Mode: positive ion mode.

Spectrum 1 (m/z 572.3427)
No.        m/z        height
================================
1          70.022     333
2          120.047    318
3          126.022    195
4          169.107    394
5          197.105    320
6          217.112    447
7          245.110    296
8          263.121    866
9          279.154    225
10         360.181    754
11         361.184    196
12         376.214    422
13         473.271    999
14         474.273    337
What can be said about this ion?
Unknown. Eluted at 194 s.

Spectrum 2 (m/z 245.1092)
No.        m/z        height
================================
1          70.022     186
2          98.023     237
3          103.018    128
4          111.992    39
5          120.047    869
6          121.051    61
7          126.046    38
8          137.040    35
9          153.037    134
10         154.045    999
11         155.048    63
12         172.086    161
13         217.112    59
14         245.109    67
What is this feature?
Losses from the precursor: C3H9NO2 to 154.045. Eluted at 171 s.

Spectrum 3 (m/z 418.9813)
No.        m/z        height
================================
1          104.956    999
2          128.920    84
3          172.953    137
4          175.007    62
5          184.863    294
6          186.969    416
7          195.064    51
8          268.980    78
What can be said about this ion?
Likely inorganic or metal-containing ion. Estimated probability 0.80. Eluted at 387 s.

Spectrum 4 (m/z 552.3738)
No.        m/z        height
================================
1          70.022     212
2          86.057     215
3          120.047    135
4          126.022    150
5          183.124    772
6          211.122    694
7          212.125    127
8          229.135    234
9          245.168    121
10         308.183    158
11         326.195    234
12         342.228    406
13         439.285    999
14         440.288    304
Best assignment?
Unassigned. Eluted at 194 s.

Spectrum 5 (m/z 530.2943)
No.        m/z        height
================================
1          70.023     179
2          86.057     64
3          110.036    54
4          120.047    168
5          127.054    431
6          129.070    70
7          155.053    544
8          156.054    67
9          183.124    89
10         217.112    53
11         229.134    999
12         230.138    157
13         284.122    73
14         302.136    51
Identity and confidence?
Fragments with one fitting formula: 127.054 C10H7+. Eluted at 191 s.

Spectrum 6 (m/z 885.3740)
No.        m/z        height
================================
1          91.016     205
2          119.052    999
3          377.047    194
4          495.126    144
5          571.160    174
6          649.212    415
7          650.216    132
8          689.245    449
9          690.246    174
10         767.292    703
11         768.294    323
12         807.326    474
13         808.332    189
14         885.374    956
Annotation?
Tentative composition C42H61O20+. This ion alone may not settle the call. Eluted at 397 s.

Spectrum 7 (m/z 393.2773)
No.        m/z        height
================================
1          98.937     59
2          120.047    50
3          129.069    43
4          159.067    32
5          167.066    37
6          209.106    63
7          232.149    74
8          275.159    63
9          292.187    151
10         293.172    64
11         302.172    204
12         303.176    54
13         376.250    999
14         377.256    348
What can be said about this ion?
Candidate ion formulas, none certain: C22H37N2O4+ (32% of fragment height). Losses from the precursor: NH3 to 376.250. Eluted at 266 s.

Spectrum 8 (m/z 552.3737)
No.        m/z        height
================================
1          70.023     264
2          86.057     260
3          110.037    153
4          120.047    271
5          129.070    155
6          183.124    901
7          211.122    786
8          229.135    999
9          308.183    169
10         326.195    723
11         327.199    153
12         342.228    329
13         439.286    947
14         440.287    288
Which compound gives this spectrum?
Unassigned. Eluted at 196 s.

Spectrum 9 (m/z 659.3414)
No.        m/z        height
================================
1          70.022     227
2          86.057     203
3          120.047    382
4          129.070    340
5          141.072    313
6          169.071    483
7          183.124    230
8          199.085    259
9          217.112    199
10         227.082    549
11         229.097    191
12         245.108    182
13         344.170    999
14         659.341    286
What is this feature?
No annotation. Eluted at 181 s.

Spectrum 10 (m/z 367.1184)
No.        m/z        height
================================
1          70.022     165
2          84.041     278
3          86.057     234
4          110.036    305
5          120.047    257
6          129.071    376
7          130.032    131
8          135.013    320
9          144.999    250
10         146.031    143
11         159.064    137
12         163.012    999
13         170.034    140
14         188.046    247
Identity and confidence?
Unassigned. Eluted at 201 s.

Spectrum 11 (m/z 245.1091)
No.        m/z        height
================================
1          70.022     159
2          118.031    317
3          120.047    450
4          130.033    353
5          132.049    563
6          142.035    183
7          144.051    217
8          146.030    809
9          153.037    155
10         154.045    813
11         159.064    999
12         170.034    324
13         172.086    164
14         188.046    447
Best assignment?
Losses from the precursor: C3H9NO2 to 154.045. Eluted at 167 s.

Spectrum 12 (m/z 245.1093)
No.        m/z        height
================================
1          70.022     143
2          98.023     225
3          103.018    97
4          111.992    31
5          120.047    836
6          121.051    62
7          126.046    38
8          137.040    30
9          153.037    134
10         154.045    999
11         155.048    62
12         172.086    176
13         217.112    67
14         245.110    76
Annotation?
Losses from the precursor: C3H9NO2 to 154.045. Eluted at 170 s.

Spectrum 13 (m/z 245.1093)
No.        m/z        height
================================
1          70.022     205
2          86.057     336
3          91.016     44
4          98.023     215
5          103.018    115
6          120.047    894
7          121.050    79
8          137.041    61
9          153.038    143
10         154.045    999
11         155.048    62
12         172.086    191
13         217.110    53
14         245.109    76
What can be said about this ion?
Losses from the precursor: C3H9NO2 to 154.045. Eluted at 173 s.

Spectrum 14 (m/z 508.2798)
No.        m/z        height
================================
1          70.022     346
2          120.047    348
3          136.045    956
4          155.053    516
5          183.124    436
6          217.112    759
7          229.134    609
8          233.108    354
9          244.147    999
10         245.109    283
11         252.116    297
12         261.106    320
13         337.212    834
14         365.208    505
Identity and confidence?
No confident match or formula. Eluted at 178 s.

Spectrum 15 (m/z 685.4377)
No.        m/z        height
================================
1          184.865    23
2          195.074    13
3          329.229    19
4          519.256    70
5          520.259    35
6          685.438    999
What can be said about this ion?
Tentative composition C42H63NaO4P+. This ion alone may not settle the call. Eluted at 393 s.

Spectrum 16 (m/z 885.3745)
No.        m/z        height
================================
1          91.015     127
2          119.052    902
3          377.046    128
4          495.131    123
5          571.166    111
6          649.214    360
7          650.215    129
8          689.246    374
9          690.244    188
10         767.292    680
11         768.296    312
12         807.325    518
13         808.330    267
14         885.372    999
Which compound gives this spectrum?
Tentative composition C42H61O20+. This ion alone may not settle the call. Eluted at 394 s.

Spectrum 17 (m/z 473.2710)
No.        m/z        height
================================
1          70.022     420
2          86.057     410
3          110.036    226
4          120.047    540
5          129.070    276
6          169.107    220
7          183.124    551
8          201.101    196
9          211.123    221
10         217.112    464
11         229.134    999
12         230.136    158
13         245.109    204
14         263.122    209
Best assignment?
Not annotated. Eluted at 186 s.

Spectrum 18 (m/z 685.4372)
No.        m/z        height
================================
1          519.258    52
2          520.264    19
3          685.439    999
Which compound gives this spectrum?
Tentative composition C42H63NaO4P+. This ion alone may not settle the call. Eluted at 395 s.

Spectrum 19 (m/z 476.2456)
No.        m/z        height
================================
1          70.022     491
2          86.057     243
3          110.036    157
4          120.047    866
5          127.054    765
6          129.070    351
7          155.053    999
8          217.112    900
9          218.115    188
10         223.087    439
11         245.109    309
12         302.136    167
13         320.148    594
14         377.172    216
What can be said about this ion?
Fragments with one fitting formula: 127.054 C10H7+. Eluted at 169 s.

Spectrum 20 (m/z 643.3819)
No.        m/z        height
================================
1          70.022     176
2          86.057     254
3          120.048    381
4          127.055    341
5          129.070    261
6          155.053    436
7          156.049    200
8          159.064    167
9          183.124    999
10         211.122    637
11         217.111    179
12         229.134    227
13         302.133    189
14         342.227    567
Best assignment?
Fragments with one fitting formula: 127.055 C10H7+. Eluted at 207 s.

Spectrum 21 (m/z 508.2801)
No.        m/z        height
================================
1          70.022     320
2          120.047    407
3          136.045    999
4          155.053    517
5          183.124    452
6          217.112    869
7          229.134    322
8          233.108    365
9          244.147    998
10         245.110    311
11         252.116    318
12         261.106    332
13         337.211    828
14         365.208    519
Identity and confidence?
Unknown. Eluted at 180 s.

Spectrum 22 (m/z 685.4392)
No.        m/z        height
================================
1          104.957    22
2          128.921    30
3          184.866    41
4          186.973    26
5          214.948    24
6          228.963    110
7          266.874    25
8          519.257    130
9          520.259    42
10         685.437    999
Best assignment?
Tentative composition C42H63NaO4P+. This ion alone may not settle the call. Eluted at 388 s.

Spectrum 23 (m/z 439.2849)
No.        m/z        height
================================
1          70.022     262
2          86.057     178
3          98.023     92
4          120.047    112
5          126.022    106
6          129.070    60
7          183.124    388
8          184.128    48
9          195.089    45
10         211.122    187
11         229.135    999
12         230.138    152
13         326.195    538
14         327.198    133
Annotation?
Fragments with one fitting formula: 98.023 C4H4NO2+. Eluted at 175 s.

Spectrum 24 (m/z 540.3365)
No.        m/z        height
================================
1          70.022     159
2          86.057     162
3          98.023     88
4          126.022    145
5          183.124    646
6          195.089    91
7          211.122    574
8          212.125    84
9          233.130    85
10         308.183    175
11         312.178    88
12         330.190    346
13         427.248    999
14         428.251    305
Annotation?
Fragments with one fitting formula: 98.023 C4H4NO2+. Eluted at 165 s.

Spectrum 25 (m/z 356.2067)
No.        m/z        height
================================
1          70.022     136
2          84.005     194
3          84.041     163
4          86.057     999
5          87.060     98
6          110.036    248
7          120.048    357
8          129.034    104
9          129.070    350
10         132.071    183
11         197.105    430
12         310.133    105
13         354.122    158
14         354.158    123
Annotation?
Unassigned. Eluted at 185 s.

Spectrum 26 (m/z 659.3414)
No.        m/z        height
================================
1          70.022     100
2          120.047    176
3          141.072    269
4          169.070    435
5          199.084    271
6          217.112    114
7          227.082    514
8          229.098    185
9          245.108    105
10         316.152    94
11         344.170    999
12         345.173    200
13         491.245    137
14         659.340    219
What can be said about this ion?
Tentative composition C32H47N6O9+. The call may need more than this one scan. Estimated probability 0.67. Eluted at 179 s.
Chance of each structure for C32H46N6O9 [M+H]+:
  CC(N)C(=O)N1CCCC1C(=O)NC(Cc1ccccc1)C(=O)N1CCCC1C(=O)NC(CCC(=O)O)C(=O)NC(C(=O)O)C(C)C (in silico), p=0.15
  not listed, p=0.85
Annotated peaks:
  m/z 659.340 precursor
  m/z 245.108 C17H13N2+
  m/z 229.098 C13H13N2O2+
  m/z 227.082 C13H11N2O2+
  m/z 169.070 C5H13O6+

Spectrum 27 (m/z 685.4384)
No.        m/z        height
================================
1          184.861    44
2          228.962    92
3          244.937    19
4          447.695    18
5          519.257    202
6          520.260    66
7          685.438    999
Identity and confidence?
Tentative composition C42H63NaO4P+. This ion alone may not settle the call. Eluted at 385 s.

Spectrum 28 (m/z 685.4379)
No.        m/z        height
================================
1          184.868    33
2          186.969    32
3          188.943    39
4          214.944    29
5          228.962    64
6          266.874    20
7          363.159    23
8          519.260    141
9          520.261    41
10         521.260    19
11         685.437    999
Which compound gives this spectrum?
Tentative composition C42H63NaO4P+. This ion alone may not settle the call. Eluted at 390 s.

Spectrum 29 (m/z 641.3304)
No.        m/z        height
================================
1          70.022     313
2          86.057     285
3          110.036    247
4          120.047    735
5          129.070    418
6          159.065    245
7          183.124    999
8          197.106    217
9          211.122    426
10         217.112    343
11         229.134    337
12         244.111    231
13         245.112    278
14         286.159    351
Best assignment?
Not annotated. Eluted at 195 s.

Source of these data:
Sample origin: Paenibacillus
Mass spectrometer: impact HD
Sample metadata: treatment: coffee extract; time: 96 h; material: bacterial culture extract; medium: Nutrient Broth
Title: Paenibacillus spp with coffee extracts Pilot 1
